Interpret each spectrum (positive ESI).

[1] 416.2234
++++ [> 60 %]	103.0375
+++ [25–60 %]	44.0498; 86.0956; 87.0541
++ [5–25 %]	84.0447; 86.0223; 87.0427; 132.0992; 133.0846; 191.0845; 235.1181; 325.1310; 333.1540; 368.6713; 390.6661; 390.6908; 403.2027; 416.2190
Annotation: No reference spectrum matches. Formula: undetermined. Fragments with one fitting formula: 87.0541 C3H7N2O+, 86.0956 C5H12N+, 84.0447 C4H6NO+, 44.0498 C2H6N+.

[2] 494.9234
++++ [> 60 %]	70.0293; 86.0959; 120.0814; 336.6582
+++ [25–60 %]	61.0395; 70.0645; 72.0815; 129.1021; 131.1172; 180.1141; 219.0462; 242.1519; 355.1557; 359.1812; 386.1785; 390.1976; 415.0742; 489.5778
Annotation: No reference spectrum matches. Formula: undetermined. Fragments with one fitting formula: 120.0814 C8H10N+, 86.0959 C5H12N+, 72.0815 C4H10N+, 70.0645 C4H8N+, 70.0293 C3H4NO+.

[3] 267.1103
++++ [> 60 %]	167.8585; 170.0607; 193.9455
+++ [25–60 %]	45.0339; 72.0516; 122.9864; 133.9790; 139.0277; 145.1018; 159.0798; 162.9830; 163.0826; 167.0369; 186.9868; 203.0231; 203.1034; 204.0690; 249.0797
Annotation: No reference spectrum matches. Formula: undetermined. Fragments with one fitting formula: 145.1018 C11H13+, 45.0339 C2H5O+.

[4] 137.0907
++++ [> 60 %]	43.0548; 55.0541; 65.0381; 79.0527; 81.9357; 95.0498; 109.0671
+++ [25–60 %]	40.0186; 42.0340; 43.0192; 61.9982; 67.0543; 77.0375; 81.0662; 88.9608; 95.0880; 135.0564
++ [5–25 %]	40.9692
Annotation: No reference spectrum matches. Formula: undetermined.

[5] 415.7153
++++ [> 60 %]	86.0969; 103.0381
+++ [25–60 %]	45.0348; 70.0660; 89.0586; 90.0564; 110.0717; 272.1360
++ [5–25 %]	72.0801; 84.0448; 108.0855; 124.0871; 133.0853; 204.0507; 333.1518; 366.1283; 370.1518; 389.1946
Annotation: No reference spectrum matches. Formula: undetermined. Fragments with one fitting formula: 103.0381 C4H7O3+, 89.0586 C4H9O2+, 86.0969 C5H12N+, 84.0448 C4H6NO+, 72.0801 C4H10N+, 70.0660 C4H8N+.

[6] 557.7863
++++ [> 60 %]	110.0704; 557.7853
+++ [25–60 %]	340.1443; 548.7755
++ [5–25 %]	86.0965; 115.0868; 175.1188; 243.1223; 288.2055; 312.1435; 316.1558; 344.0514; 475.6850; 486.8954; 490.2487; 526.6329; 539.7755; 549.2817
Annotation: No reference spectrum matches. Formula: undetermined. Losses from the precursor: H2O to 539.7755. Fragments with one fitting formula: 115.0868 C5H11N2O+, 86.0965 C5H12N+.

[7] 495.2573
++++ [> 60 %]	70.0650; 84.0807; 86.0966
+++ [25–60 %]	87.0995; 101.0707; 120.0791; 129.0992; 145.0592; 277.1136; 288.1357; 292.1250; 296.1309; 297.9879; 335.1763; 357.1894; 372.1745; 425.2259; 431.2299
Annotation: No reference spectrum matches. Formula: undetermined. Fragments with one fitting formula: 101.0707 C4H9N2O+, 86.0966 C5H12N+, 84.0807 C5H10N+, 70.0650 C4H8N+.

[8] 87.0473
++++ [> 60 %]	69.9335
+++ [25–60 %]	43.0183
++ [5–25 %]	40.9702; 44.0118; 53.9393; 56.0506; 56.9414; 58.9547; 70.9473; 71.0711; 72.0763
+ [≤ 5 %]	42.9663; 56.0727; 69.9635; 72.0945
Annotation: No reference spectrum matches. Formula: undetermined.

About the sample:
Source: Homo sapiens
Mass spectrometer: 6545 Q-TOF LC/MS
Data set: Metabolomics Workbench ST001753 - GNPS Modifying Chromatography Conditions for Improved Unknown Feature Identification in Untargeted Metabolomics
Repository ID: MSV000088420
